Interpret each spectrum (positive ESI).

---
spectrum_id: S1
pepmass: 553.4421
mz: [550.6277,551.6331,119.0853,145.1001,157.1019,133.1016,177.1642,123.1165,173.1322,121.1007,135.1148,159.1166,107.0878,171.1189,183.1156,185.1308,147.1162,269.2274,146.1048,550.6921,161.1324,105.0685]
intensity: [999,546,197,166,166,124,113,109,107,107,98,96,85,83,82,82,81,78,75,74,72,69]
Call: Fragments with one fitting formula: 173.1322 C13H17+, 161.1324 C12H17+, 159.1166 C12H15+, 147.1162 C11H15+, 133.1016 C10H13+, 123.1165 C9H15+, 121.1007 C9H13+, 119.0853 C9H11+. Retention 13.0 min.

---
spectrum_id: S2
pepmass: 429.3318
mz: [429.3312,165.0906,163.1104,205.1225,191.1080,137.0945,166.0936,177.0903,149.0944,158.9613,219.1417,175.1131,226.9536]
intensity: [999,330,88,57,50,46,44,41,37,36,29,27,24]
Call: Candidate ion formulas, none certain: C23H45N2O5+ (score 0.15, explains 36%). Retention 10.5 min.

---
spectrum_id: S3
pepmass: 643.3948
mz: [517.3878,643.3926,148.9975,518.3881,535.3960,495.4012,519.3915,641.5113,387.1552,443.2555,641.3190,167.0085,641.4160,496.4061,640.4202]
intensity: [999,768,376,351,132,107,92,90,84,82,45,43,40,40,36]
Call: Tentative composition C32H61NaO9P+. Retention 10.0 min.
Peaks: m/z 148.9975 C2H7NaO4P+; m/z 167.0085 C2H9NaO5P+; m/z 387.1552 C16H29NaO7P+; m/z 443.2555 C23H40O6P+; m/z 495.4012 C28H56NaO5+; m/z 517.3878 C30H54NaO5+; m/z 535.3960 C30H56NaO6+; m/z 643.3926 precursor

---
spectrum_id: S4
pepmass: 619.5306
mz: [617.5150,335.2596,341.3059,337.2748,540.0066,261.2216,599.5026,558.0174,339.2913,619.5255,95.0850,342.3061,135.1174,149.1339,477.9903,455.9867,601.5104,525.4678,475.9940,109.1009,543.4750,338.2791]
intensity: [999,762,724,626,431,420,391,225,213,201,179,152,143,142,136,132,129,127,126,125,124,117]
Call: Tentative composition C39H71O5+. Retention 10.7 min.

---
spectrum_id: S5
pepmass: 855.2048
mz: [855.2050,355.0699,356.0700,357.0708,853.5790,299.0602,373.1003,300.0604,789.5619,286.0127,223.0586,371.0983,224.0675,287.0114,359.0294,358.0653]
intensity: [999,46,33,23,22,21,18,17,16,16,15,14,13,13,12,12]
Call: Reads as siloxane background ion. Retention 10.9 min.

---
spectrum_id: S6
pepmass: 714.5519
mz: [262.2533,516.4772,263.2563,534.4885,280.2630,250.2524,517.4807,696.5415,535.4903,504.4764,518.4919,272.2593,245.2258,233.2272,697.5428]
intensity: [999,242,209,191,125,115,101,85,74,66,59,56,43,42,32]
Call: A weak lead: HexCer 34:2;O3, C40H75NO9, [M+H]+. Retention 9.9 min.
Peaks: m/z 245.2258 C18H29+; m/z 250.2524 C17H32N+; m/z 262.2533 C18H32N+; m/z 272.2593 C16H34NO2+; m/z 280.2630 C18H34NO+; m/z 504.4764 C33H62NO2+; m/z 516.4772 C34H62NO2+; m/z 518.4919 C34H64NO2+; m/z 534.4885 C34H64NO3+; m/z 696.5415 C40H74NO8+ (loss of H2O)

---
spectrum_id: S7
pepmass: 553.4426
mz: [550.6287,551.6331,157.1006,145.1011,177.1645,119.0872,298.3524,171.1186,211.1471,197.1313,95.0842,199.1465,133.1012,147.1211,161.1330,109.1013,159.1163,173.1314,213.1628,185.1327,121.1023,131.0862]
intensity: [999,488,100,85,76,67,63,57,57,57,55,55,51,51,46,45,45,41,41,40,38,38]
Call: Fragments with one fitting formula: 157.1006 C12H13+, 145.1011 C11H13+, 133.1012 C10H13+. Retention 12.9 min.

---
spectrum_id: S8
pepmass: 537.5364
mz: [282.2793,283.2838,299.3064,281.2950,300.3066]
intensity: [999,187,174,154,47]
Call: [M+H]+ of C34H68N2O2; a weak lead is N-[2-(hexadecanoylamino)ethyl]hexadecanamide, CCCCCCCCCCCCCCCC(=O)NCCNC(=O)CCCCCCCCCCCCCCC or something close to it. Class: Fatty Acyls. Retention 12.0 min.
Peaks: m/z 281.2950 C18H37N2+; m/z 282.2793 C18H36NO+; m/z 299.3064 C18H39N2O+
Ranked candidates for C34H68N2O2 [M+H]+: 0.68 N-[2-(hexadecanoylamino)ethyl]hexadecanamide, CCCCCCCCCCCCCCCC(=O)NCCNC(=O)CCCCCCCCCCCCCCC; 0.32 none of these

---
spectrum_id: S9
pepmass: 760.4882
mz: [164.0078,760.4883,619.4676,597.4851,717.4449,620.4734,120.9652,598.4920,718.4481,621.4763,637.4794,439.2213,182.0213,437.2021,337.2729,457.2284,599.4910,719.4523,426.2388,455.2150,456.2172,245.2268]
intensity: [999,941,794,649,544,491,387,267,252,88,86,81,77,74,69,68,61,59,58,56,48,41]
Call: C41H72NNaO8P+; most likely C41H72NO8P as [M+Na]+. No structure assigned. Retention 10.3 min.

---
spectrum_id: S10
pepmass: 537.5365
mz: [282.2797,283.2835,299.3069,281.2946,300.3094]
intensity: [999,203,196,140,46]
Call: [M+H]+ of C34H68N2O2; a weak lead is N-[2-(hexadecanoylamino)ethyl]hexadecanamide, CCCCCCCCCCCCCCCC(=O)NCCNC(=O)CCCCCCCCCCCCCCC or something close to it. Class: Fatty Acyls. Retention 12.0 min.
Peaks: m/z 281.2946 C18H37N2+; m/z 282.2797 C18H36NO+
Ranked candidates for C34H68N2O2 [M+H]+: 0.68 N-[2-(hexadecanoylamino)ethyl]hexadecanamide, CCCCCCCCCCCCCCCC(=O)NCCNC(=O)CCCCCCCCCCCCCCC; 0.32 none of these

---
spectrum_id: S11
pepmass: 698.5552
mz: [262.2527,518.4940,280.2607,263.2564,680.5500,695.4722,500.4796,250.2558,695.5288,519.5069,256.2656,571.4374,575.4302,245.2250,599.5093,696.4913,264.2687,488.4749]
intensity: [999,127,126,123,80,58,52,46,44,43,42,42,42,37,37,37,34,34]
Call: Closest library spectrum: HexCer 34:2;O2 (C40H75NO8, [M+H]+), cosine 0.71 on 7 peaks; too weak to name it. Retention 10.1 min.

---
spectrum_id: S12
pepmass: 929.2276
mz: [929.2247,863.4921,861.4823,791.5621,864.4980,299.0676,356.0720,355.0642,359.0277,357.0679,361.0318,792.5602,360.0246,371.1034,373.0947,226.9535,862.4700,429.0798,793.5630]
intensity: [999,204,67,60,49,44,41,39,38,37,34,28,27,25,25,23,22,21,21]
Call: Reads as siloxane background ion. This scan alone may not settle the call. Retention 11.4 min.

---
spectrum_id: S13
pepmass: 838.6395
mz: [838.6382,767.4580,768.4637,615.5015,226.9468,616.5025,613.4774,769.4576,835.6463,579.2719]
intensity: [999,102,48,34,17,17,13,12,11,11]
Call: The ion is C46H89NNaO10+. This ion alone may not settle the call. Retention 11.4 min.

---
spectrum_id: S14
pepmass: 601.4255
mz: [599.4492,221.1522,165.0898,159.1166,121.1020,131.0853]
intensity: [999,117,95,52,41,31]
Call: Tentative composition C40H57O4+. Some main peaks are unassigned, so the spectrum may be mixed. Retention 9.3 min.

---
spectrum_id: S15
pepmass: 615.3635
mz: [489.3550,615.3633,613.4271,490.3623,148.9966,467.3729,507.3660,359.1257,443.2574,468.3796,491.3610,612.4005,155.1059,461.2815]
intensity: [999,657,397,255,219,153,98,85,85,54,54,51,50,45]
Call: C30H57NaO9P+; most likely C30H57O9P as [M+Na]+. No structure assigned. Retention 9.3 min.
Peaks: m/z 148.9966 C2H7NaO4P+; m/z 155.1059 C9H15O2+; m/z 461.2815 C27H42O4P+; m/z 467.3729 C28H51O5+; m/z 489.3550 C28H50NaO5+; m/z 615.3633 precursor
Ranked candidates for C30H57O9P [M+Na]+: 0.20 CCCCCCCCCCCCCCCC(=O)OCC(COP(=O)(O)OCC)OC(=O)CCCCCCCC=O (in silico); 0.80 none of these

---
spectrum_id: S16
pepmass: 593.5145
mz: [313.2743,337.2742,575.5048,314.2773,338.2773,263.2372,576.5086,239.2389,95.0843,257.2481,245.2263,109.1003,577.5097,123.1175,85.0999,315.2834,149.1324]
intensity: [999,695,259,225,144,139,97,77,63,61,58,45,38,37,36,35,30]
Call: Tentative composition C37H69O5+. Retention 10.5 min.
Peaks: m/z 109.1003 C8H13+; m/z 245.2263 C18H29+; m/z 257.2481 C16H33O2+; m/z 263.2372 C18H31O+; m/z 313.2743 C19H37O3+; m/z 337.2742 C21H37O3+; m/z 575.5048 C37H67O4+ (loss of H2O)

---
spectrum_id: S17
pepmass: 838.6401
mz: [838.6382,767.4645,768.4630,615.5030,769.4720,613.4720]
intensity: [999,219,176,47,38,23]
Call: Tentative composition C46H89NNaO10+. This ion alone may not settle the call. Retention 11.3 min.

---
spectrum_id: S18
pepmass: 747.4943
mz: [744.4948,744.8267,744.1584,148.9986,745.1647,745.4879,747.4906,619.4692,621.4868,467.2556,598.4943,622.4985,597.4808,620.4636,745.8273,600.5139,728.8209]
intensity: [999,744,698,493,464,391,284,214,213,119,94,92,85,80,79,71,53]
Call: Tentative composition C41H73NaO8P+. Some main peaks are unassigned, so the spectrum may be mixed. Retention 12.5 min.

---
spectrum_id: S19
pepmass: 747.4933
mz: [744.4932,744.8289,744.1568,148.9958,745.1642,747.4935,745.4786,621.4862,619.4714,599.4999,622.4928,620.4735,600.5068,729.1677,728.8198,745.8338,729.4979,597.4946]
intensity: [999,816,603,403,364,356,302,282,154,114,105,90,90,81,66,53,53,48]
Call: Tentative composition C41H73NaO8P+. Some main peaks are unassigned, so the spectrum may be mixed. Retention 12.6 min.

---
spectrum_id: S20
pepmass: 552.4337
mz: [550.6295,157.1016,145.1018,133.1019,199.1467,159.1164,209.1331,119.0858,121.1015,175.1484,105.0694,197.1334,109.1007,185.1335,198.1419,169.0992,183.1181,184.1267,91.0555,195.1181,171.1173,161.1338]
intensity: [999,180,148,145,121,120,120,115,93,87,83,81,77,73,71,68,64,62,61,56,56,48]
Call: Fragments with one fitting formula: 171.1173 C13H15+, 159.1164 C12H15+, 157.1016 C12H13+, 121.1015 C9H13+, 119.0858 C9H11+, 109.1007 C8H13+, 105.0694 C8H9+. Retention 10.8 min.

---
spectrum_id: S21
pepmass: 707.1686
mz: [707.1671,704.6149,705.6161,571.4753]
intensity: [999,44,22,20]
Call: Reads as siloxane background ion. This scan alone may not settle the call. Retention 10.0 min.

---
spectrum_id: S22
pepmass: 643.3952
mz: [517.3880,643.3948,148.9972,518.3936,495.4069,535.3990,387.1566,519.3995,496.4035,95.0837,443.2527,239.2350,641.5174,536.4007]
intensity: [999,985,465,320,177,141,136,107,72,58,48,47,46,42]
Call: Tentative composition C32H61NaO9P+. Retention 10.0 min.
Peaks: m/z 148.9972 C2H7NaO4P+; m/z 443.2527 C21H41NaO6P+; m/z 517.3880 C30H54NaO5+; m/z 535.3990 C32H55O6+; m/z 643.3948 precursor

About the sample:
Source: Solanum lycopersicum
Instrument: maXis
This injection: extract: ethanol-water (19:1); setting: Grocery Store; method: C18 reverse phase, positive ESI, maXis Impact; material: tomato fruit; organic: yes; strain: cherry tomato; treatment: fresh; time: day 4
Project: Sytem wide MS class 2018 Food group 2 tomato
